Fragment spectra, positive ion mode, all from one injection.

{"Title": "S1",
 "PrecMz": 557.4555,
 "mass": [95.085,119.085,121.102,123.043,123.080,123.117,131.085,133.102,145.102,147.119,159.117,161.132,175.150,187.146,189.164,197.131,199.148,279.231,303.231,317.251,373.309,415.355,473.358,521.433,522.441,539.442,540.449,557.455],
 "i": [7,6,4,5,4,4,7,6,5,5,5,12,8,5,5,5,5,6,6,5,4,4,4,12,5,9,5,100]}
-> Ion formula probably C36H61O4+. This scan alone may not settle the call. Confidence 0.88. Elutes at 396 s.
Assigned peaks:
- 95.085 = C7H11+
- 119.085 = C9H11+
- 121.102 = C9H13+
- 123.043 = C7H7O2+
- 123.080 = C8H11O+
- 123.117 = C9H15+
- 131.085 = C10H11+
- 133.102 = C10H13+
- 145.102 = C11H13+
- 159.117 = C12H15+
- 161.132 = C12H17+
- 175.150 = C13H19+
- 189.164 = C14H21+
- 199.148 = C15H19+
- 279.231 = C18H31O2+
- 303.231 = C20H31O2+
- 317.251 = C21H33O2+
- 373.309 = C25H41O2+
- 415.355 = C28H47O2+
- 521.433 = C36H57O2+
- 557.455 = C36H61O4+ precursor

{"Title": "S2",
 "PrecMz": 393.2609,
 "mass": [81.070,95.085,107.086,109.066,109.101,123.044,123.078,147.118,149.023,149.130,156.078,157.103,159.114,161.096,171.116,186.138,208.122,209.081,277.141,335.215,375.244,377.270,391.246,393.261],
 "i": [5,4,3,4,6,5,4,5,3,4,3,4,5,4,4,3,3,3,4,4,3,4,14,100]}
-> Ion formula probably C21H38NaO5+. This scan alone may not settle the call. Confidence 0.76. Elutes at 374 s.
Assigned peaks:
- 81.070 = C6H9+
- 95.085 = C7H11+
- 107.086 = C8H11+
- 109.066 = C7H9O+
- 109.101 = C8H13+
- 123.044 = C7H7O2+
- 123.078 = C6H12NaO+
- 147.118 = C11H15+
- 161.096 = C11H13O+
- 277.141 = C14H22NaO4+
- 393.261 = C21H38NaO5+ precursor

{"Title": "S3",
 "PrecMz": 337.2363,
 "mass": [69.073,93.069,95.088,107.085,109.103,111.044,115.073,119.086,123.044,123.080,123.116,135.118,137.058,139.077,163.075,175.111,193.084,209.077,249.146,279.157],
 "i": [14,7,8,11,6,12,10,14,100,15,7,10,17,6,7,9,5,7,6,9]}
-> C20H33O4+; most likely C20H32O4 as [M+H]+. No structure assigned. Confidence 0.79. Elutes at 378 s.
Assigned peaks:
- 93.069 = C7H9+
- 107.085 = C8H11+
- 111.044 = C6H7O2+
- 119.086 = C9H11+
- 123.044 = C7H7O2+
- 123.080 = C8H11O+
- 123.116 = C9H15+
- 163.075 = C10H11O2+
- 175.111 = C12H15O+

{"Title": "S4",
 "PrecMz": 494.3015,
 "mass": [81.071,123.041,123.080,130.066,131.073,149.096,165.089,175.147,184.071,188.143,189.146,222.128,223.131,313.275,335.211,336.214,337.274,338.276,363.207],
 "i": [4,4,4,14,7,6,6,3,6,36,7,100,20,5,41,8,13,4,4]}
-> C29H40N3O4+; most likely C29H39N3O4 as [M+H]+. No structure assigned. Likely class: Carboxylic acids and derivatives. Confidence 0.84. Elutes at 384 s.
Assigned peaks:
- 123.041 = C2H7N2O4+
- 123.080 = C8H11O+
- 130.066 = C9H8N+
- 149.096 = C10H13O+
- 184.071 = C7H10N3O3+
- 188.143 = C13H18N+
- 222.128 = C16H16N+
- 335.211 = C22H27N2O+
- 363.207 = C23H27N2O2+

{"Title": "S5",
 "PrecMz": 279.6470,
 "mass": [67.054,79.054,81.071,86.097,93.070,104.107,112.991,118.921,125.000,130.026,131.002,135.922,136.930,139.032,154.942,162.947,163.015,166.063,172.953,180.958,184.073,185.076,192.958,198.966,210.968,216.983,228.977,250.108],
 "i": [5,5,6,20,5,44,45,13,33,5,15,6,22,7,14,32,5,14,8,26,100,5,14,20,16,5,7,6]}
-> By mass alone: 79.054 C6H7+. Elutes at 386 s.

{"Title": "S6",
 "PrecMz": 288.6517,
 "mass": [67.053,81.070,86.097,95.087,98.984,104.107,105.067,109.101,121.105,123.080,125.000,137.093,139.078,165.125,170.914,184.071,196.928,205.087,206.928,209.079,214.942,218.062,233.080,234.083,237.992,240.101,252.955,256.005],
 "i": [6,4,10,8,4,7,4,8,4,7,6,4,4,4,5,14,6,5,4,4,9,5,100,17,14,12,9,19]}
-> By mass alone: 86.097 C5H12N+. Elutes at 386 s.

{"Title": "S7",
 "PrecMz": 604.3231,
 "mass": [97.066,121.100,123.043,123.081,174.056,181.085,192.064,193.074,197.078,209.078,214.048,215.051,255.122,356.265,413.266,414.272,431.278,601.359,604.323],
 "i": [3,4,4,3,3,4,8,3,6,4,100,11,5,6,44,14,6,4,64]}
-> Ion formula probably C34H47NNaO7+. Confidence 0.64. Elutes at 374 s.
Assigned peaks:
- 197.078 = C8H14NaO4+
- 214.048 = C10H9NNaO3+
- 604.323 = C34H47NNaO7+ precursor
Chance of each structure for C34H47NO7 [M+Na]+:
- CC(CCC(=O)O)C1CCC2C3C(O)CC4CC(OC(=O)CC5C(=O)Nc6ccccc65)CCC4(C)C3CC(O)C12C (in silico) (0.23)
- not listed (0.77)

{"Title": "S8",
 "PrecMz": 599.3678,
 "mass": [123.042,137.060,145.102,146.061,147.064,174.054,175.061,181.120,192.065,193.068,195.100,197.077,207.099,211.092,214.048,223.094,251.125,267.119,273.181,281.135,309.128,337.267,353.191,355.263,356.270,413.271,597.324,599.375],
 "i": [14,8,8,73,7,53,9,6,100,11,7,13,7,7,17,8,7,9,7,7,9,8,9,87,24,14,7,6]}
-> C34H51N2O7+; most likely C34H47NO7 as [M+NH4]+. No structure assigned. Likely class: Steroids and steroid derivatives. This scan alone may not settle the call. Confidence 0.91. Elutes at 375 s.
Assigned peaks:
- 137.060 = C8H9O2+
- 145.102 = C11H13+
- 146.061 = C9H8NO+
- 174.054 = C10H8NO2+
- 175.061 = C7H11O5+
- 181.120 = C6H17N2O4+
- 192.065 = C10H10NO3+
- 197.077 = C5H13N2O6+
- 207.099 = C7H15N2O5+
- 211.092 = C6H15N2O6+
- 223.094 = C7H15N2O6+
- 251.125 = C9H19N2O6+
- 273.181 = C13H25N2O4+
- 309.128 = C23H17O+
- 337.267 = C23H33N2+
- 355.263 = C24H35O2+
- 413.271 = C26H37O4+
- 599.375 = C34H51N2O7+ precursor
Chance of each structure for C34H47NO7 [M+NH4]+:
- CC(CCC(=O)O)C1CCC2C3C(O)CC4CC(OC(=O)CC5C(=O)Nc6ccccc65)CCC4(C)C3CC(O)C12C (in silico) (0.13)
- not listed (0.87)

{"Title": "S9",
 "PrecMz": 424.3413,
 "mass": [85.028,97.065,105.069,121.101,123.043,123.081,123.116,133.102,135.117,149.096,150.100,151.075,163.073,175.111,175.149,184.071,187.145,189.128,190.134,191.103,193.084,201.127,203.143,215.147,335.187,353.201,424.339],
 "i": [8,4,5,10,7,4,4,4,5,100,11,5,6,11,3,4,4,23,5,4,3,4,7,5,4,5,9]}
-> Likely the lipid CAR 18:2 (C25H46NO4, [M]+). This scan alone may not settle the call. Confidence 0.81. Elutes at 398 s.
Assigned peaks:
- 85.028 = C4H5O2+
- 105.069 = C8H9+
- 121.101 = C9H13+
- 123.043 = C7H7O2+
- 123.081 = C8H11O+
- 135.117 = C10H15+
- 149.096 = C10H13O+
- 151.075 = C9H11O2+
- 175.111 = C12H15O+
- 189.128 = C13H17O+
- 203.143 = C14H19O+
- 424.339 = C25H46NO4+ precursor

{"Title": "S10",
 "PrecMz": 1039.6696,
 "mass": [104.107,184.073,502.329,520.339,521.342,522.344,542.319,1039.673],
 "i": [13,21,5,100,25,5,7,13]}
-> Ion formula probably C52H101N2O14P2+. Some main peaks are unassigned, so the spectrum may be mixed. Elutes at 386 s.

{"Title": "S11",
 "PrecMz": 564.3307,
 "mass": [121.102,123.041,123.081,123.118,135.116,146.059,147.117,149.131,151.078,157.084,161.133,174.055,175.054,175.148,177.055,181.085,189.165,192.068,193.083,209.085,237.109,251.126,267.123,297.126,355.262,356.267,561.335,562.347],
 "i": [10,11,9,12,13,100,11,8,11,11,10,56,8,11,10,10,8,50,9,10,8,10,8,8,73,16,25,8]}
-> C34H46NO6+; most likely C34H45NO6 as [M+H]+. No structure assigned. Likely class: Steroids and steroid derivatives. Confidence 0.83. Elutes at 374 s.
Assigned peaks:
- 121.102 = C9H13+
- 123.081 = C8H11O+
- 123.118 = C9H15+
- 135.116 = C10H15+
- 147.117 = C11H15+
- 161.133 = C12H17+
- 174.055 = C10H8NO2+
- 175.148 = C13H19+
- 177.055 = C10H9O3+
- 189.165 = C14H21+
- 267.123 = C14H19O5+
- 297.126 = C22H17O+
- 355.262 = C24H35O2+
Chance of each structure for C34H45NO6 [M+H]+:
- CC(CCC(=O)O)C1CCC2C3C(=O)CC4CC(OC(=O)CC5C(=O)Nc6ccccc65)CCC4(C)C3CCC12C (in silico) (0.19)
- not listed (0.81)

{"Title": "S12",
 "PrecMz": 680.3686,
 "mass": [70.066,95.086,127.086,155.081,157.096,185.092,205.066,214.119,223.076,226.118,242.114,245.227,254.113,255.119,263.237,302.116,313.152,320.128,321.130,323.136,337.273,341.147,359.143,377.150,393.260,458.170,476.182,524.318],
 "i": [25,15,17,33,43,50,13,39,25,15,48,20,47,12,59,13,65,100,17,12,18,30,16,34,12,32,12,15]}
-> By mass alone: 95.086 C7H11+, 70.066 C4H8N+. Elutes at 376 s.

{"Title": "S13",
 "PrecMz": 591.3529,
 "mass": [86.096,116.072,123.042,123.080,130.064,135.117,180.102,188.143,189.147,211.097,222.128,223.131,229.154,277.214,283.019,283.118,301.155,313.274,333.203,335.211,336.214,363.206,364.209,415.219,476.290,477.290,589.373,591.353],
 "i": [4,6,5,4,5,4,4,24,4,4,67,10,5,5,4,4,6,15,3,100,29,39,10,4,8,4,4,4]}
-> Ion formula probably C34H47N4O5+. Confidence 0.63. Elutes at 381 s.
Assigned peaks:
- 116.072 = C5H10NO2+
- 123.042 = C2H7N2O4+
- 130.064 = C9H8N+
- 188.143 = C13H18N+
- 222.128 = C16H16N+
- 229.154 = C11H21N2O3+
- 301.155 = C17H21N2O3+
- 313.274 = C19H37O3+
- 335.211 = C22H27N2O+
- 476.290 = C29H38N3O3+
- 591.353 = C34H47N4O5+ precursor

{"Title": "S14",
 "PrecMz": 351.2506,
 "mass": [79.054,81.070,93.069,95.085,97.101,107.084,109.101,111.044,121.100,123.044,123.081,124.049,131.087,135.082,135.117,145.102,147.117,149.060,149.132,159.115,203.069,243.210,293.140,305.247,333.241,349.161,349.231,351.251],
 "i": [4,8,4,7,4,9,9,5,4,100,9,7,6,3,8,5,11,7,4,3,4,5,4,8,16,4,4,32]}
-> Ion formula probably C21H35O4+. This scan alone may not settle the call. Confidence 0.74. Elutes at 392 s.
Assigned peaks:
- 79.054 = C6H7+
- 81.070 = C6H9+
- 95.085 = C7H11+
- 97.101 = C7H13+
- 109.101 = C8H13+
- 111.044 = C6H7O2+
- 123.044 = C7H7O2+
- 123.081 = C8H11O+
- 131.087 = C10H11+
- 135.117 = C10H15+
- 145.102 = C11H13+
- 147.117 = C11H15+
- 149.060 = C9H9O2+
- 243.210 = C18H27+
- 305.247 = C20H33O2+
- 333.241 = C21H33O3+
- 351.251 = C21H35O4+ precursor

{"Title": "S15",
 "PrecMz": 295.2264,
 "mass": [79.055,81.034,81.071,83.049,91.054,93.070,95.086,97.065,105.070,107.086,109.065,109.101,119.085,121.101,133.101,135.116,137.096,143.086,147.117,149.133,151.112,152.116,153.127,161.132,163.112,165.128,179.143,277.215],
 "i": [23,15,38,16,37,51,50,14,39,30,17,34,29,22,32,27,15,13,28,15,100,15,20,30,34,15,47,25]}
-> C18H31O3+; most likely C18H30O3 as [M+H]+. No structure assigned. Confidence 0.82. Elutes at 407 s.
Assigned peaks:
- 79.055 = C6H7+
- 81.034 = C5H5O+
- 81.071 = C6H9+
- 83.049 = C5H7O+
- 91.054 = C7H7+
- 93.070 = C7H9+
- 95.086 = C7H11+
- 97.065 = C6H9O+
- 105.070 = C8H9+
- 107.086 = C8H11+
- 109.065 = C7H9O+
- 109.101 = C8H13+
- 119.085 = C9H11+
- 121.101 = C9H13+
- 133.101 = C10H13+
- 137.096 = C9H13O+
- 143.086 = C11H11+
- 147.117 = C11H15+
- 149.133 = C11H17+
- 151.112 = C10H15O+
- 153.127 = C10H17O+
- 161.132 = C12H17+
- 163.112 = C11H15O+
- 165.128 = C11H17O+
- 179.143 = C12H19O+
- 277.215 = C18H29O2+

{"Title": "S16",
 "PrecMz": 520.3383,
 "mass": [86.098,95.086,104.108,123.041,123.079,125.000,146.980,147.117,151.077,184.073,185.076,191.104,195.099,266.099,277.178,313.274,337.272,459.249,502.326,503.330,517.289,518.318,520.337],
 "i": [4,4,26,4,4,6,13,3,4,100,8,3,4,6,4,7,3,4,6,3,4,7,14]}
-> A weak lead: LPC 18:2, C26H50NO7P, [M+H]+. Confidence 0.52. Elutes at 393 s.
Assigned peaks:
- 95.086 = C7H11+
- 104.108 = C5H14NO+
- 125.000 = C2H6O4P+
- 184.073 = C5H15NO4P+
- 313.274 = C19H37O3+
- 520.337 = C26H51NO7P+ precursor

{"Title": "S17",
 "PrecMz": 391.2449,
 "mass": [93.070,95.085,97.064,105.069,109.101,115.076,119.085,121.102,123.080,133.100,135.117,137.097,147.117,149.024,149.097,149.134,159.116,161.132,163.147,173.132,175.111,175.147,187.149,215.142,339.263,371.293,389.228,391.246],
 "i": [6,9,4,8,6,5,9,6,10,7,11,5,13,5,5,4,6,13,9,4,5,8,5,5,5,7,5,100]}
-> By mass alone: 149.134 C11H17+, 147.117 C11H15+, 137.097 C9H13O+, 135.117 C10H15+, 121.102 C9H13+, 115.076 C6H11O2+, 93.070 C7H9+. Elutes at 383 s.

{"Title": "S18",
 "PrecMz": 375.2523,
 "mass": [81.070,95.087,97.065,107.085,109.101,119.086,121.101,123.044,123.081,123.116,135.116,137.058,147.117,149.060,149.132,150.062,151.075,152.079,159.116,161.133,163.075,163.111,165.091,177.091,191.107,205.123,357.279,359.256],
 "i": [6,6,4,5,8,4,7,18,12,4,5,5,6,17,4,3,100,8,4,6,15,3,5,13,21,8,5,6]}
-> [M+H]+ of C23H34O4; best candidate, uncertain: CC(=CCCC1(C)CCc2cc(O)c(C)c(C)c2O1)CCCC(C)C(=O)O. Confidence 0.55. Elutes at 407 s.
Assigned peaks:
- 81.070 = C6H9+
- 107.085 = C8H11+
- 109.101 = C8H13+
- 119.086 = C9H11+
- 121.101 = C9H13+
- 123.044 = C7H7O2+
- 123.081 = C8H11O+
- 135.116 = C10H15+
- 147.117 = C11H15+
- 149.060 = C9H9O2+
- 149.132 = C11H17+
- 151.075 = C9H11O2+
- 161.133 = C12H17+
- 163.075 = C10H11O2+
- 165.091 = C10H13O2+
- 177.091 = C11H13O2+
- 191.107 = C12H15O2+
- 205.123 = C13H17O2+
Chance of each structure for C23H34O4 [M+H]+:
- CC(=CCCC1(C)CCc2cc(O)c(C)c(C)c2O1)CCCC(C)C(=O)O (0.55)
- not listed (0.45)

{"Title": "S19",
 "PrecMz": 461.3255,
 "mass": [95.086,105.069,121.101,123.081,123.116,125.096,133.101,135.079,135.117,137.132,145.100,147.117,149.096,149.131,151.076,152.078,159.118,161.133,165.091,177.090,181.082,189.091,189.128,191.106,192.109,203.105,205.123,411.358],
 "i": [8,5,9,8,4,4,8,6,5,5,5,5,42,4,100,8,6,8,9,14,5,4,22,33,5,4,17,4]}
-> C28H45O5+; most likely C28H44O5 as [M+H]+. No structure assigned. Likely class: Prenol lipids. This scan alone may not settle the call. Confidence 0.74. Elutes at 393 s.
Assigned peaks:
- 95.086 = C7H11+
- 105.069 = C8H9+
- 121.101 = C9H13+
- 123.081 = C8H11O+
- 133.101 = C10H13+
- 135.079 = C9H11O+
- 135.117 = C10H15+
- 137.132 = C10H17+
- 145.100 = C11H13+
- 147.117 = C11H15+
- 149.096 = C10H13O+
- 151.076 = C9H11O2+
- 159.118 = C12H15+
- 161.133 = C12H17+
- 165.091 = C10H13O2+
- 177.090 = C11H13O2+
- 189.091 = C12H13O2+
- 189.128 = C13H17O+
- 191.106 = C12H15O2+
- 205.123 = C13H17O2+

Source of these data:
Source: Mus musculus
MS platform: maXis
Preparation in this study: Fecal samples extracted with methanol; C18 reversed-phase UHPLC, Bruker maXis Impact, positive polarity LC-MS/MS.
Extract: methanol
Material: feces
Method: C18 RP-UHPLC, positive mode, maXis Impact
Title: SEED Mouse Fecal
MassIVE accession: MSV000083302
